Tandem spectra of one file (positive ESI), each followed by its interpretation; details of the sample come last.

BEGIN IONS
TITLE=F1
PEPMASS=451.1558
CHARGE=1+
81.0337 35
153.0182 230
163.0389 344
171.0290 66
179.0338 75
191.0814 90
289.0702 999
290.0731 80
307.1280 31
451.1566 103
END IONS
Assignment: Best ion formula, uncertain: C20H28NaO10+. This ion alone may not settle the call. Retention 2.9 min.

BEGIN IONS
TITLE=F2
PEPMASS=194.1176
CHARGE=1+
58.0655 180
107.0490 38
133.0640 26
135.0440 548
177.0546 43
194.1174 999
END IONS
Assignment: [M]+ of C11H16NO2; best candidate, uncertain: (4-carboxyphenyl)methyl-trimethylazanium, C[N+](C)(C)Cc1ccc(C(=O)O)cc1. Retention 3.6 min.
Annotated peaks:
- 194.1174 = C11H16NO2+ (precursor)
- 135.0440 = C8H7O2+ loss of C3H9N
- 133.0640 = C9H9O+ loss of C2H7NO
- 107.0490 = C7H7O+ loss of C4H9NO
- 58.0655 = C3H8N+ loss of C8H8O2
Ranked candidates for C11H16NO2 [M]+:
- 0.56 (4-carboxyphenyl)methyl-trimethylazanium, C[N+](C)(C)Cc1ccc(C(=O)O)cc1
- 0.06 (3-carboxyphenyl)methyl-trimethylazanium, C[N+](C)(C)Cc1cccc(C(=O)O)c1
- 0.38 none of these

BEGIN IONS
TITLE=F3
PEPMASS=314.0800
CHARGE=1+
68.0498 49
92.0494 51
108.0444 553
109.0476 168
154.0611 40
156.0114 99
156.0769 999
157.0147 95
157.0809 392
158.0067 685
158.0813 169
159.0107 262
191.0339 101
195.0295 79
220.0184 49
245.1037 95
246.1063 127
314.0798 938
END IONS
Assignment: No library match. No formula scored well. Low-mass fragments fit 156.0769 C6H10N3O2+, 108.0444 C6H6NO+, 92.0494 C6H6N+. Retention 3.6 min.

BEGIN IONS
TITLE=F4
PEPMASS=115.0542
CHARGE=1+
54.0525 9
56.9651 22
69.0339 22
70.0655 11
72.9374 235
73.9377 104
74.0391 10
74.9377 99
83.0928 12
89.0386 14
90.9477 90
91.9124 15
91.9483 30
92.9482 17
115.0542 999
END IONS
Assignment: The ion is C9H7+. May be an in-source fragment. Retention 3.9 min.

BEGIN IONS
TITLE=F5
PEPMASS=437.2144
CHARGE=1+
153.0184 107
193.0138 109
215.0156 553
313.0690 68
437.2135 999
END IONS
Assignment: Best ion formula, uncertain: C21H34NaO8+. Retention 4.5 min.
Annotated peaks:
- 437.2135 = C21H34NaO8+ (precursor)
- 215.0156 = C6H8NaO7+
- 193.0138 = C9H5O5+
- 153.0184 = C7H5O4+

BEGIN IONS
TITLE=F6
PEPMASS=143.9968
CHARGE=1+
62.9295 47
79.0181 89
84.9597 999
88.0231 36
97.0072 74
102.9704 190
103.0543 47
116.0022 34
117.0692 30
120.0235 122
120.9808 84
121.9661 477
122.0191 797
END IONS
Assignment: Likely inorganic or metal-containing ion. This scan alone may not settle the call. Retention 4.5 min.

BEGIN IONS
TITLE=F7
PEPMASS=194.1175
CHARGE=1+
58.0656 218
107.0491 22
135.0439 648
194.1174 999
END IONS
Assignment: [M]+ of C11H16NO2; best candidate, uncertain: (4-carboxyphenyl)methyl-trimethylazanium, C[N+](C)(C)Cc1ccc(C(=O)O)cc1. Retention 4.6 min.
Annotated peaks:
- 194.1174 = C11H16NO2+ (precursor)
- 135.0439 = C8H7O2+ loss of C3H9N
- 58.0656 = C3H8N+ loss of C8H8O2
Ranked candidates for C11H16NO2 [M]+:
- 0.58 (4-carboxyphenyl)methyl-trimethylazanium, C[N+](C)(C)Cc1ccc(C(=O)O)cc1
- 0.06 (3-carboxyphenyl)methyl-trimethylazanium, C[N+](C)(C)Cc1cccc(C(=O)O)c1
- 0.36 none of these

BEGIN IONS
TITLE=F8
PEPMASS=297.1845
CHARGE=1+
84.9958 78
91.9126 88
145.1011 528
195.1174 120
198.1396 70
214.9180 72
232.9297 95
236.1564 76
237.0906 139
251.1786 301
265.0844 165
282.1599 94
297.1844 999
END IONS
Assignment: Best ion formula, uncertain: C20H25O2+. Retention 4.6 min.
Annotated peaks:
- 297.1844 = C20H25O2+ (precursor)
- 251.1786 = C19H23+ loss of CH2O2
- 236.1564 = C18H20+•
- 198.1396 = C15H18+•
- 195.1174 = C15H15+ loss of C5H10O2
- 145.1011 = C11H13+ loss of C9H12O2
Ranked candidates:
- 0.08 2-(4-tert-butylphenyl)-3-phenylbutanoic acid, CC(c1ccccc1)C(C(=O)O)c1ccc(C(C)(C)C)cc1 as [M+H]+
- 0.05 Aquilarabietic acid H, C=C(C)c1ccc2c(c1)C(O)CC1C(C)(C(=O)O)CCCC21C as [M+H-H2O]+
- 0.87 none of these

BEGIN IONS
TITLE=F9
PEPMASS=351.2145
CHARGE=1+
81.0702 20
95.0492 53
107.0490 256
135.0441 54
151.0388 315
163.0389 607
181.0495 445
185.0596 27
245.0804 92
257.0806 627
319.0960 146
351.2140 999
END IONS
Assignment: Best ion formula, uncertain: C18H32NaO5+. This scan alone may not settle the call. Retention 4.6 min.

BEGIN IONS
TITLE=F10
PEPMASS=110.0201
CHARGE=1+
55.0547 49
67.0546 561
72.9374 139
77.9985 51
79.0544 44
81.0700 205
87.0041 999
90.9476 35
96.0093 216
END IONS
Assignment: Likely magnesium adduct ion: MgC2H4N3O+. This scan alone may not settle the call. Retention 4.8 min.

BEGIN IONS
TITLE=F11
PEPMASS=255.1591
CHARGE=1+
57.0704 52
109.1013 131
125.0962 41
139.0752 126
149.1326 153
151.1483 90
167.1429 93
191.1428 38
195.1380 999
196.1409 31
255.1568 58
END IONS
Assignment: C14H23O4+; most likely C14H22O4 as [M+H]+. No structure assigned. Retention 4.8 min.
Annotated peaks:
- 255.1568 = C14H23O4+ (precursor)
- 195.1380 = C12H19O2+ loss of C2H4O2
- 167.1429 = C11H19O+ loss of C3H4O3
- 151.1483 = C11H19+ loss of C3H4O4
- 149.1326 = C11H17+ loss of C3H6O4
- 139.0752 = C8H11O2+ loss of C6H12O2
- 125.0962 = C8H13O+ loss of C6H10O3
- 109.1013 = C8H13+ loss of C6H10O4
- 57.0704 = C4H9+ loss of C10H14O4

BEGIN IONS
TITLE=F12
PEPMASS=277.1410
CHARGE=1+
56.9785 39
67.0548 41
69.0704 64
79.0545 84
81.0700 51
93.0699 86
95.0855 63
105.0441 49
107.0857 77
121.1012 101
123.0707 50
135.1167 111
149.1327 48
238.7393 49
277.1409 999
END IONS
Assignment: C14H22NaO4+; most likely C14H22O4 as [M+Na]+. No structure assigned. Retention 4.8 min.
Annotated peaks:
- 277.1409 = C14H22NaO4+ (precursor)
- 149.1327 = C11H17+ loss of C3H5NaO4
- 135.1167 = C10H15+ loss of C4H7NaO4
- 121.1012 = C9H13+ loss of C5H9NaO4
- 107.0857 = C8H11+ loss of C6H11NaO4
- 95.0855 = C7H11+ loss of C7H11NaO4
- 93.0699 = C7H9+ loss of C7H13NaO4
- 81.0700 = C6H9+ loss of C8H13NaO4
- 79.0545 = C6H7+ loss of C8H15NaO4
- 69.0704 = C5H9+
- 67.0548 = C5H7+

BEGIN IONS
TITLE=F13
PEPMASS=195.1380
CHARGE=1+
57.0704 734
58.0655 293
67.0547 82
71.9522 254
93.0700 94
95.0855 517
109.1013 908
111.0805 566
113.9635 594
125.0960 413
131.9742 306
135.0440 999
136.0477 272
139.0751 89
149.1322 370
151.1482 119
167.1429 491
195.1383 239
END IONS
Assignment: C12H19O2+; most likely C12H18O2 as [M+H]+. No structure assigned. Retention 4.8 min.
Annotated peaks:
- 195.1383 = C12H19O2+ (precursor)
- 167.1429 = C11H19O+ loss of CO
- 151.1482 = C11H19+ loss of CO2
- 149.1322 = C11H17+ loss of CH2O2
- 139.0751 = C8H11O2+ loss of C4H8
- 125.0960 = C8H13O+ loss of C4H6O
- 111.0805 = C7H11O+ loss of C5H8O
- 109.1013 = C8H13+ loss of C4H6O2
- 95.0855 = C7H11+ loss of C5H8O2
- 93.0700 = C7H9+ loss of C5H10O2
- 67.0547 = C5H7+ loss of C7H12O2
- 57.0704 = C4H9+ loss of C8H10O2

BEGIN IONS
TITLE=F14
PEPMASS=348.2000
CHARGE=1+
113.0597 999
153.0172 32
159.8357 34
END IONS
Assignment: [M+NH4]+ of C16H26O7; best candidate, uncertain: Tetraethylene glycol dimethacrylate, C=C(C)C(=O)OCCOCCOCCOCCOC(=O)C(=C)C. This scan alone may not settle the call. Retention 4.9 min.
Annotated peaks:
- 113.0597 = C6H9O2+
Ranked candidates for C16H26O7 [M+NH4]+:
- 0.59 Tetraethylene glycol dimethacrylate, C=C(C)C(=O)OCCOCCOCCOCCOC(=O)C(=C)C
- 0.41 none of these

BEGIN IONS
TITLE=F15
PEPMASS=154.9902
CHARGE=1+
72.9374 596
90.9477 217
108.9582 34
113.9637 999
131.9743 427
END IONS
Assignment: Likely inorganic or metal-containing ion. Retention 4.9 min.

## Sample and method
Organism or sample type: Mus musculus
Instrument: Q Exactive
Setting: chronic disruption of rhythms
Social defeat: SD
Method: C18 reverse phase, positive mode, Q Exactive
Material: feces
Strain: C57BL/6N
Latitude and longitude as deposited: 40.10 N, 107.25 W
Treatment: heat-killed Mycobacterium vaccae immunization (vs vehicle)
Time: day -1
Study: ONR Primary - Stool
